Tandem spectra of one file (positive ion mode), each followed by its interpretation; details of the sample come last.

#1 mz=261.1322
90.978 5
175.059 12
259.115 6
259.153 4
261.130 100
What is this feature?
Best ion formula, uncertain: C11H18N4NaO2+. Observed at 10.0 min.

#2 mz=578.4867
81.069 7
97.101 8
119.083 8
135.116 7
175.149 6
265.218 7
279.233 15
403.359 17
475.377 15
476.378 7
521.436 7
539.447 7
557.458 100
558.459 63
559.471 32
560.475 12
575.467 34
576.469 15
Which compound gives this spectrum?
Low-mass fragments fit 135.116 C10H15+, 97.101 C7H13+. Observed at 8.8 min.

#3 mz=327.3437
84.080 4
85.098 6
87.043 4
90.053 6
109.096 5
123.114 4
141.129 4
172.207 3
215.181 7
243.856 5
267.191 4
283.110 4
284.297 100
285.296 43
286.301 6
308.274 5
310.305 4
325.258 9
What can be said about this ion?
Best ion formula, uncertain: C21H44NO+. What was isolated is the M+1 isotope of that ion. Observed at 8.5 min.

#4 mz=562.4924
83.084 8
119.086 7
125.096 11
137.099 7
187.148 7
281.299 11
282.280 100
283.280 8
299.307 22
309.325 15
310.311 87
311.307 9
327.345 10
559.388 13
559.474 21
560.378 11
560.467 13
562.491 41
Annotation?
Low-mass fragments fit 125.096 C8H13O+, 119.086 C9H11+. Formula candidates: C34H64N3O3+ (41% of fragment height). Observed at 9.3 min.

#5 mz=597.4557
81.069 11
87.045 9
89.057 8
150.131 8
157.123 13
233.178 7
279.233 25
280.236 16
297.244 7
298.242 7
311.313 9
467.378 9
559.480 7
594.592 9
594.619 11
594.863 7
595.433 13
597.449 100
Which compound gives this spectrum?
Low-mass fragments fit 87.045 C4H7O2+, 81.069 C6H9+. Observed at 8.6 min.

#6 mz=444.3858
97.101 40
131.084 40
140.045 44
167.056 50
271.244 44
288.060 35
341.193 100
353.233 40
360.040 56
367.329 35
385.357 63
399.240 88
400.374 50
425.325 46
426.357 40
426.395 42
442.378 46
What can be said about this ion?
Best ion formula, uncertain: C29H50NO2+. This scan alone may not settle the call. Observed at 9.6 min.

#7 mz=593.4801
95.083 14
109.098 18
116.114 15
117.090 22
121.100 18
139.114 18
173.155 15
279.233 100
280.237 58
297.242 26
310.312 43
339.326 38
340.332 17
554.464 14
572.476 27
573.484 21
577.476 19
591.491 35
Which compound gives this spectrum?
Best ion formula, uncertain: C36H65O6+. This scan alone may not settle the call. Much of the strong signal is not assigned to this ion. Observed at 8.6 min.

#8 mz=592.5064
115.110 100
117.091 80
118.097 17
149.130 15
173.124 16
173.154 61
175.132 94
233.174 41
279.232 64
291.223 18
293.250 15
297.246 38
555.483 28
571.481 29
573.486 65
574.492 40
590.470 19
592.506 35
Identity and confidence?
Neutral losses: H2O to 574.492. Low-mass fragments fit 173.154 C10H21O2+, 117.091 C6H13O2+. Observed at 8.8 min.

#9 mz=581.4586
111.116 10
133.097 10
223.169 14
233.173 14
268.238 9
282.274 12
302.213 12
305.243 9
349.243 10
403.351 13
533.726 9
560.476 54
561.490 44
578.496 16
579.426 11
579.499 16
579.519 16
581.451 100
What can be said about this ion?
Low-mass fragments fit 133.097 C5H13N2O2+, 111.116 C8H15+. Observed at 8.9 min.

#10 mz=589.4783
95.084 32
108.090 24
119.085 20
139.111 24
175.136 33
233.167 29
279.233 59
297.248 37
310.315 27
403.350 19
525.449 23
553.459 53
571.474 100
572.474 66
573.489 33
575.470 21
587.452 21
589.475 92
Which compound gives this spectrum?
Best ion formula, uncertain: C35H66NaO5+. Another ion of the same compound would help confirm this. Observed at 8.6 min.

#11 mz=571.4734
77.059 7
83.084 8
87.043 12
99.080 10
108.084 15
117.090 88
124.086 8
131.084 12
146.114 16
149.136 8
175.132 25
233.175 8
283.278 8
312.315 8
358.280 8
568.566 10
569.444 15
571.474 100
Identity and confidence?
Low-mass fragments fit 124.086 C6H10N3+, 87.043 C4H7O2+, 77.059 C3H9O2+. Observed at 9.1 min.

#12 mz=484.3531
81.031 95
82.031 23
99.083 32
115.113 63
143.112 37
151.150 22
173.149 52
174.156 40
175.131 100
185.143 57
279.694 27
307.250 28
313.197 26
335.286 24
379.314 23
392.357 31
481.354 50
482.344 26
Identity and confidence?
Best ion formula, uncertain: C29H46N3O3+. Observed at 8.0 min.

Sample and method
Organism: Homo sapiens
Mass spectrometer: maXis impact HD
Extract: 90% ethanol-water
Material: stool (fecal swab)
Method: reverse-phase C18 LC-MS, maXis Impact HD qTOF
Project: American Gut Phase 1 - Metabolomics
Keywords: human, stool, fecal, metabolome
MassIVE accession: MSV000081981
